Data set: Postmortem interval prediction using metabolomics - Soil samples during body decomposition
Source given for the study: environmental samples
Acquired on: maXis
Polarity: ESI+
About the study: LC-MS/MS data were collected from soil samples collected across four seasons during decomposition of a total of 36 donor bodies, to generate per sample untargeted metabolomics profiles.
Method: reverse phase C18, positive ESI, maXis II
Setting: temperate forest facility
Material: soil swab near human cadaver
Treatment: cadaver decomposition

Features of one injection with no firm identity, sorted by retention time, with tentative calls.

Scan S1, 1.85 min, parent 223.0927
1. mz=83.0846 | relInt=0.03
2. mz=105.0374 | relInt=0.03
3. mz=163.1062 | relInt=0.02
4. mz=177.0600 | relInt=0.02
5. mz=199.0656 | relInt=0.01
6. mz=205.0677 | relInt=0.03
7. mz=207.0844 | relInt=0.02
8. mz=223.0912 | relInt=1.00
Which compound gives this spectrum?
Tentative composition C10H16NaO4+. This scan alone may not settle the call.

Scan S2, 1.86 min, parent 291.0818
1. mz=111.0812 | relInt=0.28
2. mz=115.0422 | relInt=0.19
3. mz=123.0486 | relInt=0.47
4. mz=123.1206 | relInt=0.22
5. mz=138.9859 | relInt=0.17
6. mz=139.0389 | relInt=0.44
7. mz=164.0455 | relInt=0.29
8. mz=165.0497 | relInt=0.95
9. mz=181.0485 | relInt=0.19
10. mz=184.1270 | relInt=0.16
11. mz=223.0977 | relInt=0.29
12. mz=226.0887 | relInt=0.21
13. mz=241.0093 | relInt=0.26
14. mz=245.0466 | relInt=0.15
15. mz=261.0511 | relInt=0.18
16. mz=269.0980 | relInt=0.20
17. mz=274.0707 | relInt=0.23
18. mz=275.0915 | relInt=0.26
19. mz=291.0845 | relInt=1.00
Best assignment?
Ion formula C15H15O6+; adduct and structure open. This scan alone may not settle the call.

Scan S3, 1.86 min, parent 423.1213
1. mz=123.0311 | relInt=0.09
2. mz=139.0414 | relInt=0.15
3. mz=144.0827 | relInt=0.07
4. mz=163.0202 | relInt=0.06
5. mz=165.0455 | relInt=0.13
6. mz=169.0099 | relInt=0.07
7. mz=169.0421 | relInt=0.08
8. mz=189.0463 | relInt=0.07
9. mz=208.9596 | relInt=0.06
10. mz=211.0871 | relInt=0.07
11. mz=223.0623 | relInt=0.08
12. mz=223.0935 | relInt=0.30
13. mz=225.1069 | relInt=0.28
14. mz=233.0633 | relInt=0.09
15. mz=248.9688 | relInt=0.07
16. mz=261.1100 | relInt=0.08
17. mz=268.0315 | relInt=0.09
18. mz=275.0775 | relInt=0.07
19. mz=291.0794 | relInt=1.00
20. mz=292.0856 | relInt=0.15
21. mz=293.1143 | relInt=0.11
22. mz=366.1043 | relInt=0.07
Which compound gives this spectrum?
Precursor loses C5H8O4 to 291.0794. Candidate ion formulas, none certain: C19H23N2O7S+ (score 0.14, explains 96%).

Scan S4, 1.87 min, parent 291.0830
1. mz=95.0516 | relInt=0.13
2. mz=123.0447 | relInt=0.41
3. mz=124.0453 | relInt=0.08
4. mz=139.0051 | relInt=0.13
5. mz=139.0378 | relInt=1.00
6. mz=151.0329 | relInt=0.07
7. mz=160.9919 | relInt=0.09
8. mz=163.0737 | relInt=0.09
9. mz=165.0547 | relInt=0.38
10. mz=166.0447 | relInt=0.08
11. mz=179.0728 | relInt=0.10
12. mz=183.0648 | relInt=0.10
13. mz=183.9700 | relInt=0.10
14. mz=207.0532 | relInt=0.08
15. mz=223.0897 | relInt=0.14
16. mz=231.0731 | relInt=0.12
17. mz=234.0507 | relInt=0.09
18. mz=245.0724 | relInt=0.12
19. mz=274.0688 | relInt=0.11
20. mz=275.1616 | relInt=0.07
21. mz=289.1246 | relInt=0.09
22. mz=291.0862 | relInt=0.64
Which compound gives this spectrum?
Ion C15H15O6+, likely [M+H]+ of C15H14O6; structure open. (p = 0.73).
Chance of each structure for C15H14O6 [M+H]+: epicatechin, Oc1cc(O)c2c(c1)OC(c1ccc(O)c(O)c1)C(O)C2: 0.25 | none of these: 0.75
Assigned peaks: 123.0447 C7H7O2+ | 139.0378 C7H7O3+ | 163.0737 C10H11O2+ | 165.0547 C9H9O3+ | 183.0648 C9H11O4+ | 291.0862 C15H15O6+ precursor

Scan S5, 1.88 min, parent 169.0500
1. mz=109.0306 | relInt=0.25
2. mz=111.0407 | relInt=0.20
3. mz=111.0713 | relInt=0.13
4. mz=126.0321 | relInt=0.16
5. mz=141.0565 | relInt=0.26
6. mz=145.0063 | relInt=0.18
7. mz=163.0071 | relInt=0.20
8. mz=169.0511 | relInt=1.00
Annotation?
Tentative composition C8H9O4+.

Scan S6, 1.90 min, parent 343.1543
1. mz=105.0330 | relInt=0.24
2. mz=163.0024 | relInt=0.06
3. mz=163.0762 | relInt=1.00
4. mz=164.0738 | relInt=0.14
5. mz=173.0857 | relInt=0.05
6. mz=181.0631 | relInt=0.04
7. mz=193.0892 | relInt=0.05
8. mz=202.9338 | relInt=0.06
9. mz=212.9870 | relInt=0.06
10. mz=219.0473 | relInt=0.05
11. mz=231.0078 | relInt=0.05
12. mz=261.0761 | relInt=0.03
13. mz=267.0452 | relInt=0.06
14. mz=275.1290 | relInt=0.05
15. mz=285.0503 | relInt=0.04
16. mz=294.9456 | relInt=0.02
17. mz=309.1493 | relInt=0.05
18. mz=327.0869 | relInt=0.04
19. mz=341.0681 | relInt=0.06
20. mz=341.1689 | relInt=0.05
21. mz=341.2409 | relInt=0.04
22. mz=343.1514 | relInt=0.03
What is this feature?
[M+H]+ of C20H22O5; best candidate, uncertain: Di(propylene glycol) dibenzoate, CC(COCC(C)OC(=O)c1ccccc1)OC(=O)c1ccccc1. This scan alone may not settle the call. (p = 0.54).
Chance of each structure for C20H22O5 [M+H]+: Di(propylene glycol) dibenzoate, CC(COCC(C)OC(=O)c1ccccc1)OC(=O)c1ccccc1: 0.54 | 2-(2-benzoyloxypropoxy)propyl benzoate, CC(COC(=O)c1ccccc1)OCC(C)OC(=O)c1ccccc1: 0.18 | 3-(3-benzoyloxypropoxy)propyl benzoate, O=C(OCCCOCCCOC(=O)c1ccccc1)c1ccccc1: 0.06 | 2-(1-benzoyloxypropan-2-yloxy)propyl benzoate, CC(COC(=O)c1ccccc1)OC(C)COC(=O)c1ccccc1: 0.06 | none of these: 0.16
Assigned peaks: 105.0330 C7H5O+ | 163.0762 C10H11O2+ | 275.1290 C16H19O4+ loss of C4H4O | 343.1514 C20H23O5+ precursor

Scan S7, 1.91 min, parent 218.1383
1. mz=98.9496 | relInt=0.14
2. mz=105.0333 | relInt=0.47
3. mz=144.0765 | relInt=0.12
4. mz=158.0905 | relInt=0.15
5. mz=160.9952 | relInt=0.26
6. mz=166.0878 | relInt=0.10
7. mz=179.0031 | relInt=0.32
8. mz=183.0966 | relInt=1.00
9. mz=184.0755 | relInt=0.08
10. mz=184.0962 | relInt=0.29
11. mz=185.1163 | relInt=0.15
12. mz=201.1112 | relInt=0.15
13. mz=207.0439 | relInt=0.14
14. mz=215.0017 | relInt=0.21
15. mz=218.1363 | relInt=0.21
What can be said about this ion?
Ion formula C10H20NO4+; adduct and structure open. This scan alone may not settle the call. Some main peaks are unassigned, so the spectrum may be mixed.

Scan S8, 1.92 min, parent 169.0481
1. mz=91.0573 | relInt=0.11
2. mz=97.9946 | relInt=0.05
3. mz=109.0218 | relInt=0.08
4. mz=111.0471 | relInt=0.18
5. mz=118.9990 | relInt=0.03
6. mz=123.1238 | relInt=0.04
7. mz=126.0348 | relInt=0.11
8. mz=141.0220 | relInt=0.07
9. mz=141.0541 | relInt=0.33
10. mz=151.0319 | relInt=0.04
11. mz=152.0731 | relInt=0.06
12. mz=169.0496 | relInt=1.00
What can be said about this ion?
Ion formula C8H9O4+; adduct and structure open. This scan alone may not settle the call.

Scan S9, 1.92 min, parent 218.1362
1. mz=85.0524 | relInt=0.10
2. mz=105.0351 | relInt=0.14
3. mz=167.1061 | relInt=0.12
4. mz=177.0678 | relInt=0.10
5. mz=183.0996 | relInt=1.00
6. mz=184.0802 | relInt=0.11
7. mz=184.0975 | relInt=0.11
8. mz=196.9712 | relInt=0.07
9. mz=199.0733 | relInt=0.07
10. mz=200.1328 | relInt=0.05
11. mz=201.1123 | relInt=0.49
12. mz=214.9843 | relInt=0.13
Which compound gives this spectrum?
Tentative composition C10H20NO4+. (p = 0.81).
Assigned peaks: 105.0351 C7H5O+ | 183.0996 C10H15O3+ loss of H2O + NH3 | 184.0975 C9H14NO3+ loss of CH6O | 201.1123 C10H17O4+ loss of NH3

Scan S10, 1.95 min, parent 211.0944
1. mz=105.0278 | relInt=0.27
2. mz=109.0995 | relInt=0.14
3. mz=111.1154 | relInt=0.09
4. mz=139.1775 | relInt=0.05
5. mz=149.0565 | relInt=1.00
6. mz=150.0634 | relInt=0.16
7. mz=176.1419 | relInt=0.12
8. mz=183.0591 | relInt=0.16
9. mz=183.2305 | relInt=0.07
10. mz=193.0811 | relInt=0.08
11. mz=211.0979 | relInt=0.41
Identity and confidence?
Ion formula C11H15O4+; adduct and structure open. This scan alone may not settle the call. Some main peaks are unassigned, so the spectrum may be mixed.

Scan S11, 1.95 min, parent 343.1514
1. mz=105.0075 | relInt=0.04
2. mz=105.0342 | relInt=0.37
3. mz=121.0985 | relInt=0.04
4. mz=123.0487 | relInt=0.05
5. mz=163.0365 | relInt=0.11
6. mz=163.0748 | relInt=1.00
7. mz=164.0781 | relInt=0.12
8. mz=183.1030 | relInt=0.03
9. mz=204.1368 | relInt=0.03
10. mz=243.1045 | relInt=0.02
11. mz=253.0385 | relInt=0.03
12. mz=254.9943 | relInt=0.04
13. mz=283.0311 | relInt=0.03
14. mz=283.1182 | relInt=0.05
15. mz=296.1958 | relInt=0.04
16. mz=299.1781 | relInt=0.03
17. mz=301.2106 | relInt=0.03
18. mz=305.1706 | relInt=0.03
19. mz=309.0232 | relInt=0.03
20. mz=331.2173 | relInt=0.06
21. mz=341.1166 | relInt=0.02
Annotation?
[M+H]+ of C20H22O5; probably Di(propylene glycol) dibenzoate, CC(COCC(C)OC(=O)c1ccccc1)OC(=O)c1ccccc1 or a near isomer. This scan alone may not settle the call. (p = 0.79).
Chance of each structure for C20H22O5 [M+H]+: Di(propylene glycol) dibenzoate, CC(COCC(C)OC(=O)c1ccccc1)OC(=O)c1ccccc1: 0.39 | 2-(2-benzoyloxypropoxy)propyl benzoate, CC(COC(=O)c1ccccc1)OCC(C)OC(=O)c1ccccc1: 0.09 | 3-(3-benzoyloxypropoxy)propyl benzoate, O=C(OCCCOCCCOC(=O)c1ccccc1)c1ccccc1: 0.08 | 2-(1-benzoyloxypropan-2-yloxy)propyl benzoate, CC(COC(=O)c1ccccc1)OC(C)COC(=O)c1ccccc1: 0.07 | none of these: 0.37
Assigned peaks: 105.0342 C7H5O+ | 163.0748 C10H11O2+

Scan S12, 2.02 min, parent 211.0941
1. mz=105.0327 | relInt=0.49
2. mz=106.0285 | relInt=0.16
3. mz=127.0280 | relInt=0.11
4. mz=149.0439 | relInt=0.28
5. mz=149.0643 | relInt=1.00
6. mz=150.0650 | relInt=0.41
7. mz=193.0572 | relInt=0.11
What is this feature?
Ion formula C11H15O4+; adduct and structure open. This scan alone may not settle the call. Some main peaks are unassigned, so the spectrum may be mixed.

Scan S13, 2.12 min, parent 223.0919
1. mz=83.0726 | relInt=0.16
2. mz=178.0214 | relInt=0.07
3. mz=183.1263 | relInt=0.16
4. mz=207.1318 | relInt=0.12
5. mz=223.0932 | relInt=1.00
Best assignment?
Tentative composition C10H16NaO4+. Another ion of the same compound would help confirm this.

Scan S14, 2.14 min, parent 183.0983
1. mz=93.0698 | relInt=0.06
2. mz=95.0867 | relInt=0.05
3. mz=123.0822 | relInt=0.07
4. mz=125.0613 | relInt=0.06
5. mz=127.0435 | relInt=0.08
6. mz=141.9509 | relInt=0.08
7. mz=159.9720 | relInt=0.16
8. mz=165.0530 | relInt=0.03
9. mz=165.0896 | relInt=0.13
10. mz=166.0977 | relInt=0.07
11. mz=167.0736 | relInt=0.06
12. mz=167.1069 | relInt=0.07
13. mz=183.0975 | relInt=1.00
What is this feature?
Precursor loses H2O to 165.0896. By mass alone: 95.0867 C7H11+.

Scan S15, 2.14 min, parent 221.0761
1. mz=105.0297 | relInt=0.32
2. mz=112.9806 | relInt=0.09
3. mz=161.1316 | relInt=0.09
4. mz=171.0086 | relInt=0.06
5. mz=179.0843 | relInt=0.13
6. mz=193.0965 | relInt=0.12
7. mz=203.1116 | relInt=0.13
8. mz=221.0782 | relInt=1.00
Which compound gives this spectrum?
Tentative composition C10H14NaO4+. Another ion of the same compound would help confirm this.
